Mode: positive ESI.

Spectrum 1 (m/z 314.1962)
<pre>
> 60.081=6 C3H10N+
> 67.054=8 C5H7+
> 85.029=21 C4H5O2+
> 93.070=21 C7H9+
> 109.065=4
> 111.081=100 C7H11O+
> 144.102=4
> 153.091=4 C9H13O2+
> 182.050=12
> 218.905=15
</pre>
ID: Tentative composition C16H28NO5+. Estimated probability 0.85. Collision energy 40.

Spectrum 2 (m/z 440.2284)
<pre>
> 58.065=74 C3H8N+
> 85.029=4 C4H5O2+
> 114.066=6
> 222.098=5 C8H16NO6+
> 247.137=5
> 264.124=11 C14H18NO4+
> 264.160=4 C15H22NO3+
> 264.196=71 C16H26NO2+
> 265.105=13
> 440.228=100 C22H34NO8+ (precursor)
</pre>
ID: C22H34NO8+; most likely C22H33NO8 as [M+H]+. No structure assigned. Estimated probability 0.78. Collision energy 25.
Chance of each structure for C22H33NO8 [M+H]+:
  50% CN(C)CC(c1ccc(OC2OC(C(=O)O)C(O)C(O)C2O)cc1)C1(O)CCCCC1
  50% something else

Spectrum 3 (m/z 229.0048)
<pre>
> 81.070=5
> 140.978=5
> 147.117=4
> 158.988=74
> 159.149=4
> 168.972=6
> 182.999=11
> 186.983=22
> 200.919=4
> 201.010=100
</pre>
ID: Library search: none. No formula scored well. Precursor loses CO to 201.010, CH2O2 to 182.999. Collision energy 20.

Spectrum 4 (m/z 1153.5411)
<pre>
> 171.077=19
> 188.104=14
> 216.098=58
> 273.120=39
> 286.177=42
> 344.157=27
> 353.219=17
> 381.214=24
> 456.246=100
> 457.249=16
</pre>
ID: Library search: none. No formula scored well. Small ions: 171.077 C7H11N2O3+. Collision energy 25.

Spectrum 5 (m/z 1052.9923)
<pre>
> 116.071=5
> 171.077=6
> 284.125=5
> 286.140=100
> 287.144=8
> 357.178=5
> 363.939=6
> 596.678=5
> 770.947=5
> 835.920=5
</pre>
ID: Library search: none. No formula scored well. Small ions: 171.077 C7H11N2O3+, 116.071 C5H10NO2+. Collision energy 20.

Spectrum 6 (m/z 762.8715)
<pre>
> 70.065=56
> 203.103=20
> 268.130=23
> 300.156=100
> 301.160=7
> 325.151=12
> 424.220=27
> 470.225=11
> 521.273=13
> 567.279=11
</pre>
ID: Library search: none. No formula scored well. Small ions: 70.065 C4H8N+. Collision energy 25.

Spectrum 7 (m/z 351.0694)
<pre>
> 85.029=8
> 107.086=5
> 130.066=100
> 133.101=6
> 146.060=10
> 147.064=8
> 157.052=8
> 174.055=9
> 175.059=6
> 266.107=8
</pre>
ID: Tentative composition C14H16NaO9+. A better scan would help confirm this. Much of the strong signal is not assigned to this ion. Collision energy 40.

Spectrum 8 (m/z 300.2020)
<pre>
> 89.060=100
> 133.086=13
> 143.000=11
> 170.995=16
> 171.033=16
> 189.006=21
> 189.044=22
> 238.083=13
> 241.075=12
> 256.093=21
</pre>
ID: [M+NH4]+ of C12H26O7; best candidate, uncertain: Hexaethylene glycol, OCCOCCOCCOCCOCCOCCO. Much of the strong signal is not assigned to this ion. Collision energy 40.

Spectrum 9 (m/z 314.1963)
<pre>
> 60.081=8 C3H10N+
> 67.054=17 C5H7+
> 84.960=10
> 85.029=28 C4H5O2+
> 91.054=12 C7H7+
> 93.070=58 C7H9+
> 111.081=100 C7H11O+
> 182.050=22
> 200.894=15
> 218.905=19
</pre>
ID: Tentative composition C16H28NO5+. Estimated probability 0.85. Collision energy 50.

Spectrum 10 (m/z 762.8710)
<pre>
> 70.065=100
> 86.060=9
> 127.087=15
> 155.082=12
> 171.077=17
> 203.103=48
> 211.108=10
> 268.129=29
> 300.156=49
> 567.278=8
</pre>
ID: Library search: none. No formula scored well. Small ions: 171.077 C7H11N2O3+, 155.082 C7H11N2O2+, 127.087 C6H11N2O+, 86.060 C4H8NO+, 70.065 C4H8N+. Collision energy 40.

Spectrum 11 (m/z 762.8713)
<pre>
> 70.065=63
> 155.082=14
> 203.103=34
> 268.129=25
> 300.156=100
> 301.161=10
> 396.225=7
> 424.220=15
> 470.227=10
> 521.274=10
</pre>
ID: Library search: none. No formula scored well. Small ions: 155.082 C7H11N2O2+, 70.065 C4H8N+. Collision energy 30.

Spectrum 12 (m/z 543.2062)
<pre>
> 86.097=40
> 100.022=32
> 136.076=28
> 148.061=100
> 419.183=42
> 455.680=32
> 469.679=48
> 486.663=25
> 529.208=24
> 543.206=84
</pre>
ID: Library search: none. No formula scored well. Small ions: 148.061 C5H10NO4+, 136.076 C8H10NO+, 86.097 C5H12N+. Collision energy 20.

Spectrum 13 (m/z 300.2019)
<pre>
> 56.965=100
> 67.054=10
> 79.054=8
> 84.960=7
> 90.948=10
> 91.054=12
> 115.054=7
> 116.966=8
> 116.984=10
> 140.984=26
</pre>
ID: Tentative composition C12H30NO7+. A better scan would help confirm this. Much of the strong signal is not assigned to this ion. Collision energy 80.

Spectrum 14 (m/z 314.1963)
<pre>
> 60.081=6 C3H10N+
> 67.054=6 C5H7+
> 85.029=22 C4H5O2+
> 93.070=20 C7H9+
> 111.081=100 C7H11O+
> 144.102=5 C7H14NO2+
> 178.226=7
> 200.894=13
> 213.044=5
> 218.905=11
</pre>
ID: Tentative composition C16H28NO5+. Estimated probability 0.85. Collision energy 40.

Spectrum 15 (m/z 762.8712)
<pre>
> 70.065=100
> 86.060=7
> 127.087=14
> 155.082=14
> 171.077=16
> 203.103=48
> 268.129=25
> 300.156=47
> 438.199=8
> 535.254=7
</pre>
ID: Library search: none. No formula scored well. Small ions: 171.077 C7H11N2O3+, 155.082 C7H11N2O2+, 127.087 C6H11N2O+, 86.060 C4H8NO+, 70.065 C4H8N+. Collision energy 40.

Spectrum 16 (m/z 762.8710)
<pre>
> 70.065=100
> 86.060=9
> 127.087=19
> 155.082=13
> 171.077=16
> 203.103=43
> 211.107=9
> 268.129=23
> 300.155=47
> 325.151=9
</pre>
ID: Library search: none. No formula scored well. Small ions: 171.077 C7H11N2O3+, 155.082 C7H11N2O2+, 127.087 C6H11N2O+, 86.060 C4H8NO+, 70.065 C4H8N+. Collision energy 40.

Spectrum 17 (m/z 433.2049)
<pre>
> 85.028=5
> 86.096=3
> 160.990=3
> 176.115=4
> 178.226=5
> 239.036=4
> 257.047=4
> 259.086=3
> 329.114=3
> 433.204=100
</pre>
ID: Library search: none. No formula scored well. Small ions: 86.096 C5H12N+, 85.028 C4H5O2+. Collision energy 40.

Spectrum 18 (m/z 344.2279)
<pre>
> 56.965=8
> 60.081=7
> 67.054=20 C5H7+
> 79.054=6 C6H7+
> 81.070=10 C6H9+
> 85.029=100 C4H5O2+
> 89.060=56 C4H9O2+
> 95.086=15 C7H11+
> 109.101=37 C8H13+
> 213.919=6
</pre>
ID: [M+NH4]+ of C14H30O8; best candidate, uncertain: heptaethylene glycol, OCCOCCOCCOCCOCCOCCOCCO. Class: Organooxygen compounds. Estimated probability 0.60. Collision energy 60.
Chance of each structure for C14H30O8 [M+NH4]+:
  60% heptaethylene glycol, OCCOCCOCCOCCOCCOCCOCCO
  40% something else

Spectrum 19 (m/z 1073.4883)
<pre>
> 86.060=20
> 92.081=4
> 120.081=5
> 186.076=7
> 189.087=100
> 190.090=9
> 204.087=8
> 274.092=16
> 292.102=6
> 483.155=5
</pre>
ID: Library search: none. No formula scored well. Small ions: 120.081 C8H10N+, 86.060 C4H8NO+. Collision energy 30.

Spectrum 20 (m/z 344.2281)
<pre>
> 56.965=7
> 67.054=24 C5H7+
> 81.070=9 C6H9+
> 85.029=100 C4H5O2+
> 89.060=37 C4H9O2+
> 93.070=6 C7H9+
> 95.086=6 C7H11+
> 109.101=49 C8H13+
> 150.055=12 C8H8NO2+
> 168.065=13 C8H10NO3+
</pre>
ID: [M+NH4]+ of C14H30O8; best candidate, uncertain: heptaethylene glycol, OCCOCCOCCOCCOCCOCCOCCO. A better scan would help confirm this. Estimated probability 0.58. Collision energy 60.
Chance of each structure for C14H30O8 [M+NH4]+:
  58% heptaethylene glycol, OCCOCCOCCOCCOCCOCCOCCO
  3% 2-(1,2,12-trihydroperoxydodecan-2-yloxy)ethanol, OCCOC(CCCCCCCCCCOO)(COO)OO
  39% something else

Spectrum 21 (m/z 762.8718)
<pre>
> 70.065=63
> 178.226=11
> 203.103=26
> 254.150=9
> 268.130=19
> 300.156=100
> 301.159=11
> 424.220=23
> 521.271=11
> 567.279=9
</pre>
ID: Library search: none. No formula scored well. Small ions: 70.065 C4H8N+. Collision energy 25.

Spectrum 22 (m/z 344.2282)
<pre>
> 60.081=7
> 67.054=21 C5H7+
> 81.070=8 C6H9+
> 85.029=100 C4H5O2+
> 89.060=40 C4H9O2+
> 95.086=6 C7H11+
> 109.101=36 C8H13+
> 122.060=7
> 150.055=8 C8H8NO2+
> 178.226=10
</pre>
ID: [M+NH4]+ of C14H30O8; best candidate, uncertain: heptaethylene glycol, OCCOCCOCCOCCOCCOCCOCCO. A better scan would help confirm this. Estimated probability 0.58. Collision energy 60.
Chance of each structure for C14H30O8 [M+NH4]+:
  58% heptaethylene glycol, OCCOCCOCCOCCOCCOCCOCCO
  3% 2-(1,2,12-trihydroperoxydodecan-2-yloxy)ethanol, OCCOC(CCCCCCCCCCOO)(COO)OO
  39% something else

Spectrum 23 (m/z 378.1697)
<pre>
> 70.065=10 C4H8N+
> 86.096=10 C5H12N+
> 104.053=9 C4H10NS+
> 116.071=25 C5H10NO2+
> 120.081=20 C8H10N+
> 130.065=12 C9H8N+
> 154.050=40 C7H8NO3+
> 171.077=100 C7H11N2O3+
> 188.071=11 C11H10NO2+
> 202.087=12 C12H12NO2+
</pre>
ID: Tentatively Asp-Leu-Met, CSCCC(NC(=O)C(CC(C)C)NC(=O)C(N)CC(=O)O)C(=O)O or a related isomer (C15H27N3O6S, [M+H]+). Class: Polypeptides. Estimated probability 0.51. Collision energy 40.

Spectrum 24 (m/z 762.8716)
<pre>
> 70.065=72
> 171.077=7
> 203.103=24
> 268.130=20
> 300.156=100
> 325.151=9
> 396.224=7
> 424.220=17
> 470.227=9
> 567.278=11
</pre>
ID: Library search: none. No formula scored well. Small ions: 171.077 C7H11N2O3+, 70.065 C4H8N+. Collision energy 30.

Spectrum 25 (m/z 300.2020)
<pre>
> 85.028=10 C4H5O2+
> 89.060=100 C4H9O2+
> 133.086=16 C6H13O3+
> 170.995=11
> 171.033=8
> 189.006=14
> 189.043=11
> 190.003=7
> 238.083=7
> 256.094=13
</pre>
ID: [M+NH4]+ of C12H26O7; best candidate, uncertain: Hexaethylene glycol, OCCOCCOCCOCCOCCOCCO. Class: Organooxygen compounds. Estimated probability 0.56. Collision energy 40.
Chance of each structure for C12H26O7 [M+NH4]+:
  56% Hexaethylene glycol, OCCOCCOCCOCCOCCOCCO
  44% something else

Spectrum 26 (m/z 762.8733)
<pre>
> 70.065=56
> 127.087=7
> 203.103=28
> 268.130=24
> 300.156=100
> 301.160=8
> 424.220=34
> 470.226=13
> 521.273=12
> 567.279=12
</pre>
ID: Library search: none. No formula scored well. Small ions: 127.087 C6H11N2O+, 70.065 C4H8N+. Collision energy 25.

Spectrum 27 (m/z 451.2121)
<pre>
> 119.086=5 C9H11+
> 126.022=7 C2H8NO3S+
> 165.091=12 C10H13O2+
> 267.123=6 C14H19O5+
> 275.091=4 C7H19N2O7S+
> 275.126=4
> 290.106=10 C12H20NO5S+
> 326.197=37 C17H28NO5+
> 392.139=5 C16H26NO8S+
> 451.212=100 C19H35N2O8S+ (precursor)
</pre>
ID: Tentative composition C19H35N2O8S+. Estimated probability 0.73. Collision energy 25.
Chance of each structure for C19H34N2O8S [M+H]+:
  17% C[N+](C)(C)CC(CC(=O)[O-])OC(=O)CCCCCCC=CC(=O)NCCS(=O)(=O)O (in silico)
  83% something else

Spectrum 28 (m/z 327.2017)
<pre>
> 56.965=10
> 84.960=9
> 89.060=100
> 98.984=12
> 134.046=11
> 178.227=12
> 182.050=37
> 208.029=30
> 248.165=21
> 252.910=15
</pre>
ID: heptaethylene glycol, OCCOCCOCCOCCOCCOCCOCCO or a close isomer (C14H30O8, [M+H]+). Much of the strong signal is not assigned to this ion. Collision energy 50.

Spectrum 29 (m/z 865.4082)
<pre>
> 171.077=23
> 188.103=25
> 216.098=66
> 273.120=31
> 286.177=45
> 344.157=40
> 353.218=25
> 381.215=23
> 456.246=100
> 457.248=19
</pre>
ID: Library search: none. No formula scored well. Small ions: 171.077 C7H11N2O3+. Collision energy 25.

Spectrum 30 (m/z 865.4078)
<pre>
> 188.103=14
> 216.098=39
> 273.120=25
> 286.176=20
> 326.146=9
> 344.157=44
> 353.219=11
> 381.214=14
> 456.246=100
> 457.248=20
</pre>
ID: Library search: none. No formula scored well. Collision energy 20.

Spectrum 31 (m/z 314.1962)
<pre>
> 56.965=8
> 60.081=8 C3H10N+
> 67.054=15 C5H7+
> 85.029=28 C4H5O2+
> 91.054=16 C7H7+
> 93.070=55 C7H9+
> 111.081=100 C7H11O+
> 131.000=9
> 200.894=11
> 218.905=17
</pre>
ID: Tentative composition C16H28NO5+. Estimated probability 0.85. Collision energy 50.

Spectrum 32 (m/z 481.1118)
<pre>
> 86.096=9 C5H12N+
> 142.047=13 C4H9NNaO3+
> 182.049=19
> 189.043=14 C11H6N2Na+
> 204.032=100
> 208.029=19
> 208.987=8
> 259.085=8
> 339.043=8
> 393.088=9
</pre>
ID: Tentatively CSc1nc(NC(=O)NC(C(=O)O)C(C)O)c2ncn(C3OC(CO)C(O)C3O)c2n1 or a related isomer (C16H22N6O8S, [M+Na]+). Class: Purine nucleosides. A better scan would help confirm this. Estimated probability 0.50. Collision energy 50.
Chance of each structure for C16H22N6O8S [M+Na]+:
  36% CSc1nc(NC(=O)NC(C(=O)O)C(C)O)c2ncn(C3OC(CO)C(O)C3O)c2n1
  64% something else

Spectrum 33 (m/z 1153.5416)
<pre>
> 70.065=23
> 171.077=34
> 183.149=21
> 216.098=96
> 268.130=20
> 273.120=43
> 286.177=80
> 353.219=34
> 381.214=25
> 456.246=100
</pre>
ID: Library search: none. No formula scored well. Small ions: 171.077 C7H11N2O3+, 70.065 C4H8N+. Collision energy 30.

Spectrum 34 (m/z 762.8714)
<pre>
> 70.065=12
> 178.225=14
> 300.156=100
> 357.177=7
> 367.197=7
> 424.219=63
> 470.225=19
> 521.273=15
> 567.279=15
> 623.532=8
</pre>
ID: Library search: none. No formula scored well. Small ions: 70.065 C4H8N+. Collision energy 15.

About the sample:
Source given for the study: Homo sapiens
Title: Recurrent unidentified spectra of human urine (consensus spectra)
